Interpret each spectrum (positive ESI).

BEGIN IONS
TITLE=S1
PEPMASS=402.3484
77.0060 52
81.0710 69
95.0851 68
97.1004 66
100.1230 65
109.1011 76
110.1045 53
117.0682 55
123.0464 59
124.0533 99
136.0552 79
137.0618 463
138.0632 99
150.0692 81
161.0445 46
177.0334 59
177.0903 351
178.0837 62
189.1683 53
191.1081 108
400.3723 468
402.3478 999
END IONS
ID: Fragments with one fitting formula: 109.1011 C8H13+, 97.1004 C7H13+, 95.0851 C7H11+. RT = 8.5 min

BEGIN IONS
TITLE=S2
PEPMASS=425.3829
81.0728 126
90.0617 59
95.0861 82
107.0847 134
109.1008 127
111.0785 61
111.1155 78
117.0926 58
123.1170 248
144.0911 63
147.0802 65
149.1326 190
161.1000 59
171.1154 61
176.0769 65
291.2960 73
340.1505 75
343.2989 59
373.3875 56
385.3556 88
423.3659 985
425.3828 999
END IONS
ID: Fragments with one fitting formula: 149.1326 C11H17+, 123.1170 C9H15+, 109.1008 C8H13+, 107.0847 C8H11+, 95.0861 C7H11+. RT = 8.6 min

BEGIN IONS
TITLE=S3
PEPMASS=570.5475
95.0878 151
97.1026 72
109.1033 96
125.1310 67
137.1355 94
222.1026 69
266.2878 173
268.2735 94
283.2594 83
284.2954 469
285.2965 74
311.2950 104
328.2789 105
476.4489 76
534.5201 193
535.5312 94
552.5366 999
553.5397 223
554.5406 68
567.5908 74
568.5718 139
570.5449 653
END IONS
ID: Tentatively the lipid Cer 35:0;O3 (C35H71NO4, [M+H]+). RT = 8.6 min.
Peaks:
284.2954: C18H38NO+
311.2950: C20H39O2+
534.5201: C35H68NO2+ (2 H2O lost)
552.5366: C35H70NO3+ (H2O lost)
570.5449: C35H72NO4+ precursor

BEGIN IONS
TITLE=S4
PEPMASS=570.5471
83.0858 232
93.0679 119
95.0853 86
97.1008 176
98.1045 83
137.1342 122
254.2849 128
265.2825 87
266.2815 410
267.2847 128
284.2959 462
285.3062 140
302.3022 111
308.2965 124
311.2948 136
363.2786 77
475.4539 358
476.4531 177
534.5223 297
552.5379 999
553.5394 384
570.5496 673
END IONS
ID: Mass differences fit H2O to 552.5379. Fragments with one fitting formula: 97.1008 C7H13+, 95.0853 C7H11+, 83.0858 C6H11+. RT = 8.6 min

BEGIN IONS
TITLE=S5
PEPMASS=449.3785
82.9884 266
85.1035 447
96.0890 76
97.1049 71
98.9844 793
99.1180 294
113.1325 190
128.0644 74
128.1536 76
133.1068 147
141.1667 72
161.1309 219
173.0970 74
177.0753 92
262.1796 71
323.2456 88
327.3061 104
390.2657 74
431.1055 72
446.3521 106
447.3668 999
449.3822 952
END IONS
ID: Fragments with one fitting formula: 113.1325 C8H17+. RT = 8.6 min

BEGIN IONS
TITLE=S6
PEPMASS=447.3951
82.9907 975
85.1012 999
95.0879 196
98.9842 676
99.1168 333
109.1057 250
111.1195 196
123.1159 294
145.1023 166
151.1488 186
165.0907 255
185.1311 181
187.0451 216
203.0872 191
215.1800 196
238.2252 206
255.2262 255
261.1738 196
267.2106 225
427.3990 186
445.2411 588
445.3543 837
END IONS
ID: Fragments with one fitting formula: 151.1488 C11H19+, 123.1159 C9H15+, 99.1168 C7H15+, 85.1012 C6H13+. RT = 8.6 min

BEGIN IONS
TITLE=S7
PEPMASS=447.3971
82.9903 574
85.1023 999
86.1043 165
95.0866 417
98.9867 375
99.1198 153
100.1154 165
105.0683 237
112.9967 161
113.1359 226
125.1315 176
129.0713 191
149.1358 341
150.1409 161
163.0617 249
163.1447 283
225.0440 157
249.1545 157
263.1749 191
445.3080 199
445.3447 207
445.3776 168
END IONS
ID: Fragments with one fitting formula: 125.1315 C9H17+. RT = 8.6 min

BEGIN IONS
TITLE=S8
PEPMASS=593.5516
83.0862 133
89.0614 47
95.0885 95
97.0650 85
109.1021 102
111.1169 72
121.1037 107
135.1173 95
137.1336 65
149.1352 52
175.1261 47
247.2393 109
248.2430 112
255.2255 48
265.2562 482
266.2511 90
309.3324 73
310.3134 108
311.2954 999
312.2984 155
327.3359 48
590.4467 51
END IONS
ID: Composition C38H73O4+; not identified further. A better scan would help confirm this. RT = 8.5 min.
Peaks:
83.0862: C6H11+
97.0650: C6H9O+
109.1021: C8H13+
111.1169: C8H15+
135.1173: C10H15+
311.2954: C20H39O2+

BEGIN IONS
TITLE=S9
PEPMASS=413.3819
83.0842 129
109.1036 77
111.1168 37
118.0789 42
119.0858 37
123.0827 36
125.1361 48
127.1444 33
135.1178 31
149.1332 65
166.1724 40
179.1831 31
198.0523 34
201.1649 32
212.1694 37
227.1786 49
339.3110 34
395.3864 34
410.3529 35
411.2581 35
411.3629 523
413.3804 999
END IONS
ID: Fragments with one fitting formula: 149.1332 C11H17+, 119.0858 C9H11+, 111.1168 C8H15+. RT = 8.6 min

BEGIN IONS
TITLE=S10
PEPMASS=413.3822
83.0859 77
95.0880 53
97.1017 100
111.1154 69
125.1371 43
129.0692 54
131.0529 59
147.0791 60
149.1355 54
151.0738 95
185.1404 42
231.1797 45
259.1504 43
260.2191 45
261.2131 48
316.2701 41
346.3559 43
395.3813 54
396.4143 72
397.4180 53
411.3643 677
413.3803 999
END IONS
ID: Fragments with one fitting formula: 129.0692 C10H9+, 97.1017 C7H13+, 83.0859 C6H11+. RT = 8.6 min

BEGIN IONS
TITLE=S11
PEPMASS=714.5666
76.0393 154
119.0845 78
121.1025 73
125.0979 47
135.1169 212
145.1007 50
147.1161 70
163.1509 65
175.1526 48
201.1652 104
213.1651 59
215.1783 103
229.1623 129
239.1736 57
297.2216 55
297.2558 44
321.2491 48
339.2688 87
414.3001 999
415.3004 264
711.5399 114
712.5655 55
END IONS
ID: Ion formula probably C44H76NO6+. RT = 8.5 min.
Peaks:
76.0393: C2H6NO2+
119.0845: C9H11+
135.1169: C10H15+
145.1007: C11H13+
147.1161: C11H15+
215.1783: C16H23+
297.2216: C21H29O+
297.2558: C22H33+
339.2688: C24H35O+
414.3001: C26H40NO3+

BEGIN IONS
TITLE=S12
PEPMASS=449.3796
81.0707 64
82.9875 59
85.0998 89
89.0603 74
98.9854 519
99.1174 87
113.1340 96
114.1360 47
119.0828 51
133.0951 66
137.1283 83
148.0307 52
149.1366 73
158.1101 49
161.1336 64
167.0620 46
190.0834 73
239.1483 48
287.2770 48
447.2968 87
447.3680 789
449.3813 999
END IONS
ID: Fragments with one fitting formula: 99.1174 C7H15+, 89.0603 C4H9O2+, 81.0707 C6H9+. RT = 8.5 min

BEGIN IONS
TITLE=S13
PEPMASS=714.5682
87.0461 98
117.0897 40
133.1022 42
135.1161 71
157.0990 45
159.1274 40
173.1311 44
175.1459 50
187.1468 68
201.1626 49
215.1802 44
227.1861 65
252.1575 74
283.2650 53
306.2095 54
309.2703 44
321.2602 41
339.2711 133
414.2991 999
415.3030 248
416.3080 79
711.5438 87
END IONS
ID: Ion C44H76NO6+, likely [M+H]+ of C44H75NO6; structure open. Class: Steroids and steroid derivatives. RT = 8.6 min.
Peaks:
135.1161: C10H15+
173.1311: C13H17+
187.1468: C14H19+
201.1626: C15H21+
215.1802: C16H23+
252.1575: C14H22NO3+
414.2991: C26H40NO3+

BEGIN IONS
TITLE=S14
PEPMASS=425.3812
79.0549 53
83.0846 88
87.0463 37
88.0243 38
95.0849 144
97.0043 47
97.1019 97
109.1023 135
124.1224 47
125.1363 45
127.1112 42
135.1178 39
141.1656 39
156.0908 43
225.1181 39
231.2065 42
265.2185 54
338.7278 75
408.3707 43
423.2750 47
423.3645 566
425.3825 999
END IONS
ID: Fragments with one fitting formula: 97.1019 C7H13+, 95.0849 C7H11+, 83.0846 C6H11+, 79.0549 C6H7+. RT = 8.6 min

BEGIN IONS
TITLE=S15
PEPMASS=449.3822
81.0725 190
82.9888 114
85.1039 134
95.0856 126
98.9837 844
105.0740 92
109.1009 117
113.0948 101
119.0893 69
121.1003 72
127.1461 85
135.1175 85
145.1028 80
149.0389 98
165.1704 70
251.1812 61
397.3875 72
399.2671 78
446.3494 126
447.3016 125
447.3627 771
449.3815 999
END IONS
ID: Fragments with one fitting formula: 135.1175 C10H15+, 121.1003 C9H13+, 109.1009 C8H13+, 95.0856 C7H11+. RT = 8.6 min

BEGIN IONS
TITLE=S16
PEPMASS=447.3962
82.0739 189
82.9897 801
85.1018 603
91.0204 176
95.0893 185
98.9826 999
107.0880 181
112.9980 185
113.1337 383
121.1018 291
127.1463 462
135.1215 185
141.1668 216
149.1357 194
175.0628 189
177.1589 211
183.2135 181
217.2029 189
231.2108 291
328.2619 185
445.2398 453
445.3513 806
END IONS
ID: Fragments with one fitting formula: 121.1018 C9H13+, 85.1018 C6H13+. RT = 8.6 min

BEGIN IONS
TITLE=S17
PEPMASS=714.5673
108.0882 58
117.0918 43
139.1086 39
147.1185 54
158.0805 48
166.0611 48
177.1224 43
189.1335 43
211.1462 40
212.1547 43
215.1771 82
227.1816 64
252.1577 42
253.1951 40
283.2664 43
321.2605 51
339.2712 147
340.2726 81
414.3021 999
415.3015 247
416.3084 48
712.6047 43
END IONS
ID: Ion formula probably C44H76NO6+. A better scan would help confirm this. RT = 8.6 min.
Peaks:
117.0918: C6H13O2+
158.0805: C7H12NO3+
252.1577: C14H22NO3+
414.3021: C26H40NO3+

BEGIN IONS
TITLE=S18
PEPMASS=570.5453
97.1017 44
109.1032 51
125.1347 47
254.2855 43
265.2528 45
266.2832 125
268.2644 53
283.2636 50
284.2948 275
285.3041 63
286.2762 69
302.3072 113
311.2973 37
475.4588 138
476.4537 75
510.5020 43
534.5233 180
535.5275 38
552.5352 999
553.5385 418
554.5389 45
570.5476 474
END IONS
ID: Tentatively the lipid Cer 35:0;O3 (C35H71NO4, [M+H]+). RT = 8.6 min.
Peaks:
97.1017: C7H13+
254.2855: C17H36N+
265.2528: C18H33O+
266.2832: C18H36N+
268.2644: C17H34NO+
283.2636: C18H35O2+
284.2948: C18H38NO+
534.5233: C35H68NO2+ (2 H2O lost)
552.5352: C35H70NO3+ (H2O lost)
570.5476: C35H72NO4+ precursor

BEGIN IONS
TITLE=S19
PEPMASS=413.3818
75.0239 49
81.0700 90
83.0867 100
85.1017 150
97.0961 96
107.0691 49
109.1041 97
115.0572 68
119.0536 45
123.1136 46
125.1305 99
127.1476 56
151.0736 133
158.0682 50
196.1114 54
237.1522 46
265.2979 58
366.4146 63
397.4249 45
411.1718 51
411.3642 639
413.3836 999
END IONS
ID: Fragments with one fitting formula: 127.1476 C9H19+, 107.0691 C4H11O3+, 85.1017 C6H13+, 81.0700 C6H9+. RT = 8.6 min

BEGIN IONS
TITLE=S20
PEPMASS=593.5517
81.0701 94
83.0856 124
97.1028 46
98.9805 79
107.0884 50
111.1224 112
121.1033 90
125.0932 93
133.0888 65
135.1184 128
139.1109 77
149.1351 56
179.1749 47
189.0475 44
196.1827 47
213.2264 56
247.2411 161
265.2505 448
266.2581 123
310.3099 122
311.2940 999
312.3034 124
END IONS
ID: Ion formula probably C38H73O4+. Class: Fatty Acyls. RT = 8.5 min.
Peaks:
81.0701: C6H9+
83.0856: C6H11+
139.1109: C9H15O+
247.2411: C18H31+
265.2505: C18H33O+
311.2940: C20H39O2+

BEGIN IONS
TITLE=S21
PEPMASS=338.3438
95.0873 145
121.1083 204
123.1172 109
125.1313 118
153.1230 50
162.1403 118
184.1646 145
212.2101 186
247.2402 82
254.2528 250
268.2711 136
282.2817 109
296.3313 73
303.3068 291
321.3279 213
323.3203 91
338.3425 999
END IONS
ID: Ion formula probably C22H44NO+. A better scan would help confirm this. RT = 8.5 min

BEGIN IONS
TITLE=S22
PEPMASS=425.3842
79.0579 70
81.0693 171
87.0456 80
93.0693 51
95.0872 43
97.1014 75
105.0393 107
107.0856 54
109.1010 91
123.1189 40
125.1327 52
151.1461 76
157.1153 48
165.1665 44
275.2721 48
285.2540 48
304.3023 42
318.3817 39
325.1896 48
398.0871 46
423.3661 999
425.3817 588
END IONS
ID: Fragments with one fitting formula: 125.1327 C9H17+, 109.1010 C8H13+, 107.0856 C8H11+, 97.1014 C7H13+, 93.0693 C7H9+, 81.0693 C6H9+. Tentative formulas, best first: C24H49N4O2+, score 0.22. RT = 8.5 min

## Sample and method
Source: Homo sapiens
Mass spectrometer: maXis
Run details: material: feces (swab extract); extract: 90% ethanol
Title: AMG 500 09202016
